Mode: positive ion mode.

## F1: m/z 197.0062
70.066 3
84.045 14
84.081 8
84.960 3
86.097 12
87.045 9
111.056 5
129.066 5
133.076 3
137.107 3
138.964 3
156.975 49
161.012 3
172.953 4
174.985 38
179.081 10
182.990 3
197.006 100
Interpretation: Unassigned. It comes off at 21 s.

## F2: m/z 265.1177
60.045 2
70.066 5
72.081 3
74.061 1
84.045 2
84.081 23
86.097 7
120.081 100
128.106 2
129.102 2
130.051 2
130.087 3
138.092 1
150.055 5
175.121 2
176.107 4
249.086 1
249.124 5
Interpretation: Best ion formula, uncertain: C13H17N2O4+. It comes off at 27 s.
Peak formulas, by exact mass: 70.066 = C4H8N+ | 84.081 = C5H10N+ | 86.097 = C5H12N+ | 120.081 = C8H10N+ | 150.055 = C8H8NO2+

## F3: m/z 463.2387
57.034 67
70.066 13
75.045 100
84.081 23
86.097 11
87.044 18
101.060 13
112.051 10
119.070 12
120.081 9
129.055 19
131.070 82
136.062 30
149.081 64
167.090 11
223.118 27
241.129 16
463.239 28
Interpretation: Fragments with one fitting formula: 136.062 C5H6N5+, 131.070 C6H11O3+, 120.081 C8H10N+, 119.070 C5H11O3+, 112.051 C4H6N3O+, 101.060 C5H9O2+, 87.044 C4H7O2+, 86.097 C5H12N+, 84.081 C5H10N+, 75.045 C3H7O2+, 70.066 C4H8N+, 57.034 C3H5O+. Candidate ion formulas, none certain: C19H35N4O9+ (88% of fragment height). It comes off at 28 s.

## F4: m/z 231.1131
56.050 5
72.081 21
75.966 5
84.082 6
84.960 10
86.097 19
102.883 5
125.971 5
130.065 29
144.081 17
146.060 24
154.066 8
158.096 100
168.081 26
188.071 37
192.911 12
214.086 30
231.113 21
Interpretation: Likely Tetrahydroharman-3-carboxylic acid, CC1NC(C(=O)O)Cc2c1[nH]c1ccccc21 (C13H14N2O2, [M+H]+). Class: Harmala alkaloids. It comes off at 101 s.
Peak formulas, by exact mass: 56.050 = C3H6N+ | 72.081 = C4H10N+ | 84.082 = C5H10N+ | 130.065 = C9H8N+ indolylmethyl (quinolinium) | 144.081 = C10H10N+ (loss of C3H5NO2) | 146.060 = C9H8NO+ (loss of C4H7NO) | 154.066 = C11H8N+ (loss of C2H7NO2) | 158.096 = C11H12N+ (loss of C2H3NO2) | 168.081 = C12H10N+ (loss of CH5NO2) | 188.071 = C11H10NO2+ (loss of C2H5N) | 231.113 = C13H15N2O2+ (precursor)
Candidates for C13H14N2O2 [M+H]+, with the chance of each: 0.71 Tetrahydroharman-3-carboxylic acid, CC1NC(C(=O)O)Cc2c1[nH]c1ccccc21 | 0.29 something else

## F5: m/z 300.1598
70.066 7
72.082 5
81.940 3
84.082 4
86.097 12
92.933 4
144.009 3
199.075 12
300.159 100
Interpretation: Best ion formula, uncertain: C18H22NO3+. It comes off at 114 s.
Peak formulas, by exact mass: 70.066 = C4H8N+ | 72.082 = C4H10N+ | 84.082 = C5H10N+ | 86.097 = C5H12N+ | 199.075 = C13H11O2+ | 300.159 = C18H22NO3+ (precursor)
Candidates for C18H21NO3 [M+H]+, with the chance of each: 0.29 Hydrocodone, COc1ccc2c3c1OC1C(=O)CCC4C(C2)N(C)CCC314 | 0.71 something else

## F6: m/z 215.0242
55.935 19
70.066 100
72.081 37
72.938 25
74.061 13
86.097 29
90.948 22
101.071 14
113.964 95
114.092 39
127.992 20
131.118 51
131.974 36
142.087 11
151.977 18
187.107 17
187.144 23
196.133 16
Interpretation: Probably not a sample metabolite as such: iron adduct ion, FeC7H13NO3+. It comes off at 145 s.

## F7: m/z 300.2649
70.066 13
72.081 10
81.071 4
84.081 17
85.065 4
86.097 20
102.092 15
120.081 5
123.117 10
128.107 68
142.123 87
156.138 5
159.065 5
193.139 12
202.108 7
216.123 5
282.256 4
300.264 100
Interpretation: Candidate ion formulas, none certain: C16H34N3O2+ (81% of fragment height). Top candidate: [M+H]+ of C16H33N3O2. Assuming C16H34N3O2+: fragments: 282.256 C16H32N3O+, 156.138 C9H18NO+, 142.123 C8H16NO+, 128.107 C7H14NO+, 123.117 C9H15+, 120.081 C8H10N+, 102.092 C5H12NO+, 86.097 C5H12N+, 85.065 C5H9O+, 84.081 C5H10N+, 81.071 C6H9+, 72.081 C4H10N+, 70.066 C4H8N+. It comes off at 147 s.

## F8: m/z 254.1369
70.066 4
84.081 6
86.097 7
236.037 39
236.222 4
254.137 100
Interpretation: Fragments with one fitting formula: 86.097 C5H12N+, 84.081 C5H10N+, 70.066 C4H8N+. It comes off at 147 s.

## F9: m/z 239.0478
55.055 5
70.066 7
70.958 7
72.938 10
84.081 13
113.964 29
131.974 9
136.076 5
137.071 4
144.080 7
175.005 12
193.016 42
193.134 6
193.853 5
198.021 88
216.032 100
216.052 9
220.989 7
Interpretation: Fragments with one fitting formula: 144.080 C10H10N+, 70.066 C4H8N+, 55.055 C4H7+. It comes off at 148 s.

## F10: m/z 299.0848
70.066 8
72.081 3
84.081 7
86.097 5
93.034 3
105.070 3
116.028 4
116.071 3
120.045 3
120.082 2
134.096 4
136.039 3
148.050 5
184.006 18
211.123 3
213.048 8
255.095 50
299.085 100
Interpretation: Best ion formula, uncertain: C10H16N2NaO7+. The call may need more than this one scan. It comes off at 158 s.
Peak formulas, by exact mass: 70.066 = C4H8N+ | 72.081 = C4H10N+ | 84.081 = C5H10N+ | 86.097 = C5H12N+ | 93.034 = C6H5O+ | 105.070 = C8H9+ | 116.071 = C5H10NO2+ | 120.045 = C7H6NO+ | 120.082 = C8H10N+ | 134.096 = C9H12N+ | 136.039 = C7H6NO2+ | 213.048 = C6H10N2NaO5+ (loss of C4H6O2) | 255.095 = C9H16N2NaO5+ (loss of CO2) | 299.085 = C10H16N2NaO7+ (precursor)
Candidates for C10H16N2O7 [M+Na]+, with the chance of each: 0.16 .gamma.-Glutamyl-L-glutamic Acid, NC(CCC(=O)NC(CCC(=O)O)C(=O)O)C(=O)O | 0.03 Glu-glu, NC(CCC(=O)O)C(=O)NC(CCC(=O)O)C(=O)O | 0.81 something else

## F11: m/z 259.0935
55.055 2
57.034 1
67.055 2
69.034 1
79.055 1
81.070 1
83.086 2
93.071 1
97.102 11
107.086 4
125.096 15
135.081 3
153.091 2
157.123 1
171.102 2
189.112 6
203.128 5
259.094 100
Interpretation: Likely Ibuprofen carboxy acid, CC(Cc1ccc(C(C)C(=O)O)cc1)C(=O)O (C13H16O4, [M+Na]+). Class: Phenylpropanoic acids. Another ion of the same compound would help confirm this. It comes off at 204 s.
Peak formulas, by exact mass: 55.055 = C4H7+ | 57.034 = C3H5O+ | 67.055 = C5H7+ | 69.034 = C4H5O+ | 79.055 = C6H7+ | 81.070 = C6H9+ | 83.086 = C6H11+ | 93.071 = C7H9+ | 97.102 = C7H13+ | 107.086 = C8H11+ | 125.096 = C8H13O+ | 135.081 = C9H11O+ | 153.091 = C9H13O2+ | 171.102 = C9H15O3+ (loss of C4HNaO) | 259.094 = C13H16NaO4+ (precursor)

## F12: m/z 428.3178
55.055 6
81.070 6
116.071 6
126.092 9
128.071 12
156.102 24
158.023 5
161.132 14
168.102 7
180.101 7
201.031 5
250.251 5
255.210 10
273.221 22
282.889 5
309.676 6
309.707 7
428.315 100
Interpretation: Fragments with one fitting formula: 161.132 C12H17+, 128.071 C6H10NO2+, 126.092 C7H12NO+, 116.071 C5H10NO2+, 81.070 C6H9+, 55.055 C4H7+. It comes off at 214 s.

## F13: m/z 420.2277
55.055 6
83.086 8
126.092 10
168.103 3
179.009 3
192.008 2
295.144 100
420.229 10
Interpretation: Best ion formula, uncertain: C25H30N3O3+. It comes off at 215 s.
Peak formulas, by exact mass: 55.055 = C4H7+ | 83.086 = C6H11+ | 126.092 = C7H12NO+ | 295.144 = C18H19N2O2+ | 420.229 = C25H30N3O3+ (precursor)

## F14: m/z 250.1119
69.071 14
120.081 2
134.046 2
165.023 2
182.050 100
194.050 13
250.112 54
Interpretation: [M+H]+ of C11H15N5S; best candidate, uncertain: N-(3-methylbut-2-enyl)-2-methylsulfanyl-7H-purin-6-amine, CSc1nc(NCC=C(C)C)c2[nH]cnc2n1. It comes off at 224 s.
Peak formulas, by exact mass: 69.071 = C5H9+ | 182.050 = C6H8N5S+ (loss of C5H8) | 194.050 = C7H8N5S+ (loss of C4H8) | 250.112 = C11H16N5S+ (precursor)
Candidates for C11H15N5S [M+H]+, with the chance of each: 0.62 N-(3-methylbut-2-enyl)-2-methylsulfanyl-7H-purin-6-amine, CSc1nc(NCC=C(C)C)c2[nH]cnc2n1 | 0.38 something else

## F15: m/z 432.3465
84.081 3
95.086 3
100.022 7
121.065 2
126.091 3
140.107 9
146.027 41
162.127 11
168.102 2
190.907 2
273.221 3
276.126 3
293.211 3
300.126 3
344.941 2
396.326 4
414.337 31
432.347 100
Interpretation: C27H46NO3+; most likely C27H45NO3 as [M+H]+. No structure assigned. Class: Steroids and steroid derivatives. It comes off at 225 s.
Peak formulas, by exact mass: 84.081 = C5H10N+ | 95.086 = C7H11+ | 121.065 = C8H9O+ | 126.091 = C7H12NO+ | 140.107 = C8H14NO+ | 162.127 = C11H16N+ | 168.102 = C9H14NO2+ | 273.221 = C19H29O+ | 293.211 = C18H29O3+ | 396.326 = C27H42NO+ (loss of 2 H2O) | 414.337 = C27H44NO2+ (loss of H2O) | 432.347 = C27H46NO3+ (precursor)
Candidates for C27H45NO3 [M+H]+, with the chance of each: 0.06 CC1CNC2C(C)C3C(CC4C5CCC6CC(O)CCC6(C)C5CCC43C)OC2(O)C1 | 0.06 Peimine, CC1CCC2N(C1)CC1C3CC4C(CC(O)C5CC(O)CCC54C)C3CCC1C2(C)O | 0.88 something else

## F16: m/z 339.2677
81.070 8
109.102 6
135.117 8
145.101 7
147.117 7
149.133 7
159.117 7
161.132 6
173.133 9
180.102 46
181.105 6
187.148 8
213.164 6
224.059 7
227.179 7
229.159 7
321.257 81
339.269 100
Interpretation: Best ion formula, uncertain: C24H35O+. It comes off at 263 s.
Peak formulas, by exact mass: 81.070 = C6H9+ | 109.102 = C8H13+ | 135.117 = C10H15+ | 145.101 = C11H13+ | 147.117 = C11H15+ | 149.133 = C11H17+ | 159.117 = C12H15+ | 161.132 = C12H17+ | 173.133 = C13H17+ | 187.148 = C14H19+ | 213.164 = C16H21+ | 227.179 = C17H23+ | 229.159 = C16H21O+ | 321.257 = C24H33+ (loss of H2O) | 339.269 = C24H35O+ (precursor)

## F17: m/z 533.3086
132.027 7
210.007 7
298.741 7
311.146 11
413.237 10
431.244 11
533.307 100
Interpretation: Best ion formula, uncertain: C28H46NaO8+. It comes off at 272 s.
Peak formulas, by exact mass: 311.146 = C14H24NaO6+ | 431.244 = C25H35O6+ | 533.307 = C28H46NaO8+ (precursor)

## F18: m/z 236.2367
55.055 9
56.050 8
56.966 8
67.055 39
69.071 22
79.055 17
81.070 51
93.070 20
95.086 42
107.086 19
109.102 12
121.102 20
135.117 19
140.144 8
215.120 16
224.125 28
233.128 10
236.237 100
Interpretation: C16H30N+; most likely C16H29N as [M+H]+. No structure assigned. It comes off at 281 s.
Peak formulas, by exact mass: 55.055 = C4H7+ | 56.050 = C3H6N+ | 67.055 = C5H7+ | 69.071 = C5H9+ | 79.055 = C6H7+ | 81.070 = C6H9+ | 93.070 = C7H9+ | 95.086 = C7H11+ | 107.086 = C8H11+ | 109.102 = C8H13+ | 121.102 = C9H13+ | 135.117 = C10H15+ | 140.144 = C9H18N+ (loss of C7H12) | 236.237 = C16H30N+ (precursor)
Candidates for C16H29N [M+H]+, with the chance of each: 0.12 CCCCC=CC=CC=CCCCCCCN (in silico) | 0.88 something else

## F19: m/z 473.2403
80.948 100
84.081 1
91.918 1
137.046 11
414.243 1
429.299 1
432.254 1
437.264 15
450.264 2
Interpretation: Neutral losses: HCl to 437.264. Fragments with one fitting formula: 137.046 C5H5N4O+. It comes off at 291 s.

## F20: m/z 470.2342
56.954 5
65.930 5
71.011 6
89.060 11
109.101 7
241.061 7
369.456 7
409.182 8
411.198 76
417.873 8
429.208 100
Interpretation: Fragments with one fitting formula: 109.101 C8H13+, 89.060 C4H9O2+. Candidate ion formulas, none certain: C18H36N3O11+ (77% of fragment height). It comes off at 299 s.

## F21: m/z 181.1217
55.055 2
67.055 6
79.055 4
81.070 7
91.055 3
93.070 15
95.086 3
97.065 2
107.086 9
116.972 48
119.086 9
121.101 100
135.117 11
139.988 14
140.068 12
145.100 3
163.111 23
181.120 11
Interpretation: C11H17O2+; most likely C11H16O2 as [M+H]+. No structure assigned. It comes off at 300 s.
Peak formulas, by exact mass: 67.055 = C5H7+ | 81.070 = C6H9+ | 93.070 = C7H9+ (loss of C4H8O2) | 107.086 = C8H11+ (loss of C3H6O2) | 119.086 = C9H11+ (loss of C2H6O2) | 121.101 = C9H13+ (loss of C2H4O2) | 135.117 = C10H15+ (loss of CH2O2) | 163.111 = C11H15O+ (loss of H2O)

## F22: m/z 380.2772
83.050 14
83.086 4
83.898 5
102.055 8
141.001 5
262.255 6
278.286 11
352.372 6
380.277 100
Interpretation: Best ion formula, uncertain: C20H39NNaO4+. Another ion of the same compound would help confirm this. It comes off at 307 s.
Peak formulas, by exact mass: 83.050 = C5H7O+ | 83.086 = C6H11+ | 102.055 = C4H8NO2+ | 278.286 = C19H36N+ | 380.277 = C20H39NNaO4+ (precursor)

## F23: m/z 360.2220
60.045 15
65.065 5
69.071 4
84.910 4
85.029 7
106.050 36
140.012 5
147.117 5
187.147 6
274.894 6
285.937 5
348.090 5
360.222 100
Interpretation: Fragments with one fitting formula: 147.117 C11H15+, 106.050 C3H8NO3+, 85.029 C4H5O2+, 69.071 C5H9+, 60.045 C2H6NO+. It comes off at 312 s.

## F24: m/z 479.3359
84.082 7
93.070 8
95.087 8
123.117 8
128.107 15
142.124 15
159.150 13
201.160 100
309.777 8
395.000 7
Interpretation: Fragments with one fitting formula: 159.150 C8H19N2O+, 142.124 C8H16NO+, 128.107 C7H14NO+, 123.117 C9H15+, 93.070 C7H9+, 84.082 C5H10N+. It comes off at 315 s.

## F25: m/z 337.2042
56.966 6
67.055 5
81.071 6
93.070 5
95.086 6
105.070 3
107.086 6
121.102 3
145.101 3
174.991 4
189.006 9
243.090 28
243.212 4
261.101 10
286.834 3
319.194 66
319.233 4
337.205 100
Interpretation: Neutral losses: H2O to 319.194. Fragments with one fitting formula: 145.101 C11H13+, 121.102 C9H13+, 107.086 C8H11+, 105.070 C8H9+, 95.086 C7H11+, 93.070 C7H9+, 81.071 C6H9+, 67.055 C5H7+. It comes off at 330 s.

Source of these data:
Organism or sample type: Homo sapiens
MS platform: Q Exactive
Study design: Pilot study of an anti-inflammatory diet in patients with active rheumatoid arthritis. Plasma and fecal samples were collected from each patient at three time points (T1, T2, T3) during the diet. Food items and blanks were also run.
Sample metadata: treatment: anti-inflammatory diet; method: C18 reverse phase, ESI positive, Q Exactive; extract: methanol-water (1:1); clinical group: rheumatoid arthritis; time: visit T2; material: feces
Study: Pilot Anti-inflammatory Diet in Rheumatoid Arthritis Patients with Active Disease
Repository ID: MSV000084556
